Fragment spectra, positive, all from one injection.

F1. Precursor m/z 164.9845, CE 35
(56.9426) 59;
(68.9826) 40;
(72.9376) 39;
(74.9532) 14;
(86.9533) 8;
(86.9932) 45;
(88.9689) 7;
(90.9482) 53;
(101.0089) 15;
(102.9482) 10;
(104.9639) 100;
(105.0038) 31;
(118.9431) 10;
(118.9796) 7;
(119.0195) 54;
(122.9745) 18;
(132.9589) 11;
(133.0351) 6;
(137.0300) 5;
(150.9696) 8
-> Reads as inorganic or metal-containing ion. RT = 9.2 min

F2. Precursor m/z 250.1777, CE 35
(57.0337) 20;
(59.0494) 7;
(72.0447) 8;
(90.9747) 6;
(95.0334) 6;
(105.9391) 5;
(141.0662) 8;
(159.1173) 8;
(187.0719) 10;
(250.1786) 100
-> C13H25NNaO2+; most likely C13H25NO2 as [M+Na]+. No structure assigned. Another ion of the same compound would help confirm this. RT = 9.3 min.
Peak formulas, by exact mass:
  57.0337 = C3H5O+
  59.0494 = C3H7O+
  72.0447 = C3H6NO+
  159.1173 = C12H15+ (loss of CH10NNaO2)
  250.1786 = precursor

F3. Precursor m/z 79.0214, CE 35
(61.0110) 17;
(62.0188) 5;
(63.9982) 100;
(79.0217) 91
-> Dimethyl sulfoxide, C[S+](C)[O-]; C2H6OS, [M+H]+. No standard was run. RT = 9.2 min.
Candidates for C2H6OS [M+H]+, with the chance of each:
  Dimethyl sulfoxide, C[S+](C)[O-]: 0.90
  not listed: 0.10
Peak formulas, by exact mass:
  61.0110 = C2H5S+ (loss of H2O)
  79.0217 = precursor

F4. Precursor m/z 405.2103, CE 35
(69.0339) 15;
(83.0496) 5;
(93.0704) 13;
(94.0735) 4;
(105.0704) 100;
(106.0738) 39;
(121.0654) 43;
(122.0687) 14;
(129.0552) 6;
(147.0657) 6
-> C22H30NO6+; most likely C22H26O6 as [M+NH4]+. No structure assigned. What was isolated is the M+1 isotope of that ion. RT = 9.3 min

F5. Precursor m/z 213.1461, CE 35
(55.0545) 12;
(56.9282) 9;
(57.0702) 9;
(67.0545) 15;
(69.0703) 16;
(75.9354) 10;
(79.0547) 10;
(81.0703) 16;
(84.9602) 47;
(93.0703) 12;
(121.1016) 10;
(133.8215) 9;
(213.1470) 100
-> Fragments with one fitting formula: 57.0702 C4H9+. No confident formula. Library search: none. The spectrum may be mixed. RT = 9.2 min

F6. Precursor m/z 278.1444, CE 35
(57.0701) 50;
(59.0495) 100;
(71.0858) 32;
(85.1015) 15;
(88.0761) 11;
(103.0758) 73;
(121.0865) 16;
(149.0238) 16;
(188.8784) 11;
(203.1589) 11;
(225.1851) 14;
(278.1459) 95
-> Fragments with one fitting formula: 121.0865 C5H13O3+, 103.0758 C5H11O2+, 88.0761 C4H10NO+, 71.0858 C5H11+, 59.0495 C3H7O+, 57.0701 C4H9+. No confident formula. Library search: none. RT = 9.3 min

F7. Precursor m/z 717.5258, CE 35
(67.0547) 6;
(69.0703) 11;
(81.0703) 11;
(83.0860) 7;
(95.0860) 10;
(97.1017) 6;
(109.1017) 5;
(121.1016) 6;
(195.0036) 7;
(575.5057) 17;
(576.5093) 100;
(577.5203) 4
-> Tentative composition C39H75NO8P+. What was isolated is the M+1 isotope of that ion. RT = 9.3 min

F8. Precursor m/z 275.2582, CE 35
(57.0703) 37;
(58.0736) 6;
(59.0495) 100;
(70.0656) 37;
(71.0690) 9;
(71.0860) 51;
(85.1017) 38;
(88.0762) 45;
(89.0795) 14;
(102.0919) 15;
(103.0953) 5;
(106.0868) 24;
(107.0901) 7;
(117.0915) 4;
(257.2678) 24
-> Fragments with one fitting formula: 85.1017 C6H13+, 71.0860 C5H11+, 70.0656 C4H8N+, 59.0495 C3H7O+, 57.0703 C4H9+. Commonly read as 70.0656 (proline immonium), though other structures fit. No confident formula. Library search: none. The spectrum may be mixed. RT = 9.4 min

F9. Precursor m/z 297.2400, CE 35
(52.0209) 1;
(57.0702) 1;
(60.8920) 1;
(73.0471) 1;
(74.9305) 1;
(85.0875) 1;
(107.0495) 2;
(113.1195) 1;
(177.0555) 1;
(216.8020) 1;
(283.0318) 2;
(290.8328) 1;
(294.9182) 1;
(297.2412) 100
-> The ion is C16H34NaO3+. Another ion of the same compound would help confirm this. RT = 9.2 min

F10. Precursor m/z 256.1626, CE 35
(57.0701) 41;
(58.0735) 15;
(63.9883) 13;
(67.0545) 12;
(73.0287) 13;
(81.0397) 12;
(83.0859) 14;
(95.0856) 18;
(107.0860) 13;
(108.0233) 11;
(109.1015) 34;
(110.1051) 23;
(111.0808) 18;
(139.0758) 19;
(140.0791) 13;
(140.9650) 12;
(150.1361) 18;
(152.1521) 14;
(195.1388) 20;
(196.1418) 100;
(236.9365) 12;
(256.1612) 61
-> The ion is C14H23O4+. What was isolated is the M+1 isotope of that ion. RT = 9.3 min

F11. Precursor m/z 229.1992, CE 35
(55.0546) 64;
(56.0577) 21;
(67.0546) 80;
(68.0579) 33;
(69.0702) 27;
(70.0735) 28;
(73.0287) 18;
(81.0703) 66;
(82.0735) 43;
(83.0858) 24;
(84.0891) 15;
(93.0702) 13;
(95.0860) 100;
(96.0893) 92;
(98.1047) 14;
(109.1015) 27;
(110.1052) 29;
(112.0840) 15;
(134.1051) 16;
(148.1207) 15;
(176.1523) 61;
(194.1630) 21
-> The ion is C13H26NO2+. What was isolated is the M+1 isotope of that ion. RT = 9.3 min

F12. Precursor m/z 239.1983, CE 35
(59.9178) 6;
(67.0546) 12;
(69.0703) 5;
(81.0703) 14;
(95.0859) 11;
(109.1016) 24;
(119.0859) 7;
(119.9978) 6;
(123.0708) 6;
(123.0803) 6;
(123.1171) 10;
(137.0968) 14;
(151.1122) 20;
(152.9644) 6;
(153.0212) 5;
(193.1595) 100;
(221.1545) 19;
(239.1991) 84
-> No confident formula. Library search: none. RT = 9.3 min

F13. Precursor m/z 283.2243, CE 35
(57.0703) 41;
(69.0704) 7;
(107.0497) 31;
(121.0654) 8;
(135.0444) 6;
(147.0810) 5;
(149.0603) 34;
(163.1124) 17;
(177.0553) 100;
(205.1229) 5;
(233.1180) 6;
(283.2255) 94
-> The ion is C15H32NaO3+. Another ion of the same compound would help confirm this. RT = 9.2 min

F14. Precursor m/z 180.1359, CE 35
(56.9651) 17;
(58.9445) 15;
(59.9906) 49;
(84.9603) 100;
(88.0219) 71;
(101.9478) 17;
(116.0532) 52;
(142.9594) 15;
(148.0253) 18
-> The ion is C9H19NNaO+. Another ion of the same compound would help confirm this. Much of the strong signal is not assigned to this ion. RT = 9.3 min

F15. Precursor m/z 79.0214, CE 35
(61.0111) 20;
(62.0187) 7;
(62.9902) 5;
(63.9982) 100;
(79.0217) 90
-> Dimethyl sulfoxide, C[S+](C)[O-]; C2H6OS, [M+H]+. No standard was run. RT = 9.3 min.
Candidates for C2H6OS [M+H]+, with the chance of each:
  Dimethyl sulfoxide, C[S+](C)[O-]: 0.90
  not listed: 0.10
Peak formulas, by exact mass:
  61.0111 = C2H5S+ (loss of H2O)
  62.9902 = CH3OS+ (loss of CH4)
  79.0217 = precursor

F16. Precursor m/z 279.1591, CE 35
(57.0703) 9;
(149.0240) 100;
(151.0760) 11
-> Likely Dibutyl phthalate, CCCCOC(=O)c1ccccc1C(=O)OCCCC or a close isomer (C16H22O4, [M+H]+). Likely class: Benzene and substituted derivatives. RT = 9.2 min.
Candidates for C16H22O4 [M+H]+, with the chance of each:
  Dibutyl phthalate, CCCCOC(=O)c1ccccc1C(=O)OCCCC: 0.80
  Diisobutyl phthalate, CC(C)COC(=O)c1ccccc1C(=O)OCC(C)C: 0.06
  not listed: 0.14
Peak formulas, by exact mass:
  57.0703 = C4H9+
  149.0240 = C8H5O3+
  151.0760 = C9H11O2+

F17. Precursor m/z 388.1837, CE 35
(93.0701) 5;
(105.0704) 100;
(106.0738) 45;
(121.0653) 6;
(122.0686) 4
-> C22H27O6+; most likely C22H26O6 as [M+H]+. No structure assigned. What was isolated is the M+1 isotope of that ion. RT = 9.3 min

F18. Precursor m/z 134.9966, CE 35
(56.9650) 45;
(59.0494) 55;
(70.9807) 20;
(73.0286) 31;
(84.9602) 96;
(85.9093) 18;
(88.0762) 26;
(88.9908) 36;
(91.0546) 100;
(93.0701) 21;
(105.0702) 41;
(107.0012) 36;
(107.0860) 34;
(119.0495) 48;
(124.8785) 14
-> Reads as metal adduct ion. A better scan would help confirm this. The spectrum may be mixed. RT = 9.3 min

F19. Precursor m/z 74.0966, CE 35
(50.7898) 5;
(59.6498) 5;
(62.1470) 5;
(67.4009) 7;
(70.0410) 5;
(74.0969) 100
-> Tentative composition C4H12N+. A better scan would help confirm this. RT = 9.3 min

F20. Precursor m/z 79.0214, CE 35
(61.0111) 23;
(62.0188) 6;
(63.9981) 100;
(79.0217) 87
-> Dimethyl sulfoxide, C[S+](C)[O-]; C2H6OS, [M+H]+. No standard was run. RT = 9.4 min.
Candidates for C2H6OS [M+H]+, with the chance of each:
  Dimethyl sulfoxide, C[S+](C)[O-]: 0.90
  not listed: 0.10
Peak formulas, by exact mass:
  61.0111 = C2H5S+ (loss of H2O)
  79.0217 = precursor

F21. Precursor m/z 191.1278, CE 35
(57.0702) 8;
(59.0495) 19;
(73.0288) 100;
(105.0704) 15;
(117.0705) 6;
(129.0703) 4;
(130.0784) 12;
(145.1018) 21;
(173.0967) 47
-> Tentative composition C9H19O4+. The call may need more than this one scan. The spectrum may be mixed. RT = 9.2 min.
Candidates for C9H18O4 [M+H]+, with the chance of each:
  2-(2-butoxyethoxy)ethyl formate, CCCCOCCOCCOC=O: 0.19
  not listed: 0.81
Peak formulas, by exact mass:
  57.0702 = C4H9+
  59.0495 = C3H7O+
  73.0288 = C3H5O2+
  105.0704 = C8H9+ (loss of CH10O4)

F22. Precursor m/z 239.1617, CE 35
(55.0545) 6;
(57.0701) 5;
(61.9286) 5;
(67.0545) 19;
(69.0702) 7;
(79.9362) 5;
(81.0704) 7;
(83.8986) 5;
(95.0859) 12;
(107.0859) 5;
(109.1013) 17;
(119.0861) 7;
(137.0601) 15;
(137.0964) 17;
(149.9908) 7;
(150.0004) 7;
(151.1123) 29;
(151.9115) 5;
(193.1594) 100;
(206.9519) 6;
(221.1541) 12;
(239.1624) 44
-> Tentative composition C12H24NaO3+. The spectrum may be mixed. RT = 9.3 min

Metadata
Organism: Vibrio cholerae
Acquired on: Thermo Fusion Orbitrap
Material: bacterial cells
Strain: N16961 background
Method: rp pos
Study: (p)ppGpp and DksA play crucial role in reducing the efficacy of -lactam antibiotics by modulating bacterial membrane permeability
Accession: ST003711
